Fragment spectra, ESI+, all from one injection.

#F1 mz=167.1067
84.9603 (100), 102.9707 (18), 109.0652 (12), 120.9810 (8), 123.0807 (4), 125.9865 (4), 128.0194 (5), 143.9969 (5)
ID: C10H15O2+; most likely C10H14O2 as [M+H]+. No structure assigned. Some main peaks are unassigned, so the spectrum may be mixed. tR 94 s.

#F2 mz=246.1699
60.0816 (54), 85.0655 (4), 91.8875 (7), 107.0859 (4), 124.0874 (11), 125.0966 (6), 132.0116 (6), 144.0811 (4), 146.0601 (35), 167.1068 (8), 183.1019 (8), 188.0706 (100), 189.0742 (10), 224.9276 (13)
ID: Composition C12H24NO4+; not identified further. This scan alone may not settle the call. Some main peaks are unassigned, so the spectrum may be mixed. tR 94 s.

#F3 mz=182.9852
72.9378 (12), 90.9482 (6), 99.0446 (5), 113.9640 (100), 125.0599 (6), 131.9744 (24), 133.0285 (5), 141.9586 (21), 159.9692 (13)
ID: Reads as inorganic or metal-containing ion. tR 95 s.

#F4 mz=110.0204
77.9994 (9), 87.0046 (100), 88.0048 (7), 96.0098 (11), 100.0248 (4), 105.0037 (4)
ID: Reads as magnesium adduct ion (MgC2H4N3O+). This scan alone may not settle the call. tR 96 s.

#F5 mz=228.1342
62.9782 (6), 69.0705 (5, C5H9+), 76.0410 (6), 79.0548 (4, C6H7+), 80.8957 (5), 84.0981 (6), 86.0970 (24, C5H12N+), 87.0559 (13, C3H7N2O+), 91.8871 (7), 114.0664 (10, C4H8N3O+), 126.0665 (7, C5H8N3O+), 128.9510 (16), 135.9454 (8), 139.1230 (16, C8H15N2+ (C2H3NO3 lost)), 142.9516 (6), 146.9609 (5), 163.9404 (36), 181.9509 (18), 182.1289 (82, C9H16N3O+ (CH2O2 lost)), 185.1283 (12, C9H17N2O2+ (HNCO lost)), 186.9565 (13), 187.9168 (23), 198.1443 (6), 204.9680 (7), 205.9276 (9), 228.1341 (100, precursor)
ID: C10H18N3O3+; most likely C10H17N3O3 as [M+H]+. No structure assigned. tR 97 s.

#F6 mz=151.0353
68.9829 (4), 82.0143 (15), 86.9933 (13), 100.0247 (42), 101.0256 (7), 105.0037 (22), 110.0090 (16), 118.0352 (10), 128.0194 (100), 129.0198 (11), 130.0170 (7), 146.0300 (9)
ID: Reads as magnesium adduct ion (MgC5H7N2O2+). tR 98 s.

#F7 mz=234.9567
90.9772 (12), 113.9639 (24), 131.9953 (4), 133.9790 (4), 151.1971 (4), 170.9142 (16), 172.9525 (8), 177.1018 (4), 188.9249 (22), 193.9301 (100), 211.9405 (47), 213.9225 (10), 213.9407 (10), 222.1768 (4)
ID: Reads as inorganic or metal-containing ion. tR 98 s.

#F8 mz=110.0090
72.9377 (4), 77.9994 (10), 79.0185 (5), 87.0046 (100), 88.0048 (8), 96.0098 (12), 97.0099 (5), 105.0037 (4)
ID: Reads as magnesium adduct ion (MgC3H4NO2+). tR 99 s.

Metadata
Species: Homo sapiens
Instrument: Q Exactive
Study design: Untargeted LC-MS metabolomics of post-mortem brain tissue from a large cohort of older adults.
Material: brain tissue
Data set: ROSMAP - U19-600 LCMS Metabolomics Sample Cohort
Keywords: brain
